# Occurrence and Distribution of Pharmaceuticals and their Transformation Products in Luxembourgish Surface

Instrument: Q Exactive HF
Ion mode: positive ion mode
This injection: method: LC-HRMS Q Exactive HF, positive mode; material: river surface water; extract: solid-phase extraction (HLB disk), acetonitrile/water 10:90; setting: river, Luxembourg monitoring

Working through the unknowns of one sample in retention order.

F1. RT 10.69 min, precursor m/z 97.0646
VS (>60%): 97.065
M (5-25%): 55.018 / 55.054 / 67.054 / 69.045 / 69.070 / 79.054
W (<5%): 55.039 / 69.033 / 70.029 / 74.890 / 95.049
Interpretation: Likely formula C6H8O ([M+H]+, ion C6H9O+).
Peak formulas, by exact mass: 55.018 = C3H3O+ (loss of C3H6) | 55.054 = C4H7+ (loss of C2H2O) | 67.054 = C5H7+ (loss of CH2O) | 69.033 = C4H5O+ (loss of C2H4) | 69.070 = C5H9+ (loss of CO) | 79.054 = C6H7+ (loss of H2O) | 97.065 = precursor
Chance of each structure for C6H8O [M+H]+: 2-cyclohexen-1-one, O=C1C=CCCC1 (25%) | 3-methyl-2-cyclopenten-1-one, CC1=CC(=O)CC1 (11%) | CC1=CCCC1=O (6%) | none of these (58%)

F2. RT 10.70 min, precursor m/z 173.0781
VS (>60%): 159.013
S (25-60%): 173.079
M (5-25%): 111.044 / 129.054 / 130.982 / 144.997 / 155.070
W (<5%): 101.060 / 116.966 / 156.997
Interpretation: Ion formula probably C6H14NaO4+. This ion alone may not settle the call. Some main peaks are unassigned, so the spectrum may be mixed.

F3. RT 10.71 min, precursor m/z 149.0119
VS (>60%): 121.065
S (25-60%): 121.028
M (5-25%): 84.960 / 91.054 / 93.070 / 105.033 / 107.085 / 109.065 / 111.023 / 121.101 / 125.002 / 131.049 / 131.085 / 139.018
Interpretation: No formula scored well. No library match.

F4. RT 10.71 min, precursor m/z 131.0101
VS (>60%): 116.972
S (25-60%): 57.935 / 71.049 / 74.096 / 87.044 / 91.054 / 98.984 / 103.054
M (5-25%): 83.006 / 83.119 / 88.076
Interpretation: Neutral losses: CH4O to 98.984, CH4S to 83.006. No formula scored well. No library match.

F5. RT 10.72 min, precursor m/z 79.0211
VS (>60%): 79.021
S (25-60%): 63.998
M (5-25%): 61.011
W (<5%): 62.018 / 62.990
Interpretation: [M+H]+ of C2H6OS: Dimethyl sulfoxide, C[S+](C)[O-].
Peak formulas, by exact mass: 61.011 = C2H5S+ (loss of H2O) | 79.021 = precursor
Chance of each structure for C2H6OS [M+H]+: Dimethyl sulfoxide, C[S+](C)[O-] (90%) | none of these (10%)

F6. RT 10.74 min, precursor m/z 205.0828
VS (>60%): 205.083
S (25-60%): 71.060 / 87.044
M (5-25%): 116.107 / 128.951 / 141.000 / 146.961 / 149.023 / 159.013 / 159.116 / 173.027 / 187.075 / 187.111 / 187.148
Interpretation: Ion formula C10H14NaO3+; adduct and structure open. This ion alone may not settle the call.

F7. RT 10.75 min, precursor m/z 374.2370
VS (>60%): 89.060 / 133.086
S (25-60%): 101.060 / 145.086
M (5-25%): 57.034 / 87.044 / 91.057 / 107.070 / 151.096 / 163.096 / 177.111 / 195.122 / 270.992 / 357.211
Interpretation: [M+NH4]+ of C15H32O9; a weak lead is 1,3-bis[2-[2-(2-hydroxyethoxy)ethoxy]ethoxy]propan-2-ol, OCCOCCOCCOCC(O)COCCOCCOCCO or something close to it. Class: Glycerolipids.
Peak formulas, by exact mass: 57.034 = C3H5O+ | 87.044 = C4H7O2+ | 89.060 = C4H9O2+ | 101.060 = C5H9O2+ | 107.070 = C4H11O3+ | 133.086 = C6H13O3+ | 145.086 = C7H13O3+ | 151.096 = C6H15O4+ | 163.096 = C7H15O4+ | 177.111 = C8H17O4+ | 195.122 = C8H19O5+ | 357.211 = C15H33O9+ (loss of NH3)
Chance of each structure for C15H32O9 [M+NH4]+: 1,3-bis[2-[2-(2-hydroxyethoxy)ethoxy]ethoxy]propan-2-ol, OCCOCCOCCOCC(O)COCCOCCOCCO (32%) | OCCOCCOCC(COCCOCCO)OCCOCCO (7%) | OCCOCCOCCOCCOCCOCCOCC(O)CO (4%) | none of these (57%)

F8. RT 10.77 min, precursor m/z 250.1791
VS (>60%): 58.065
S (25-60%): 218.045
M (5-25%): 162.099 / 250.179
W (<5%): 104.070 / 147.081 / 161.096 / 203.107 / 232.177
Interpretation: Likely formula C15H23NO2 ([M+H]+, ion C15H24NO2+).
Peak formulas, by exact mass: 58.065 = C3H8N+ | 104.070 = C4H10NO2+ | 250.179 = precursor
Chance of each structure for C15H23NO2 [M+H]+: N,O-Desmethyltramadol, CN(C)CC1CCCCC1(O)c1cccc(O)c1 (22%) | none of these (78%)
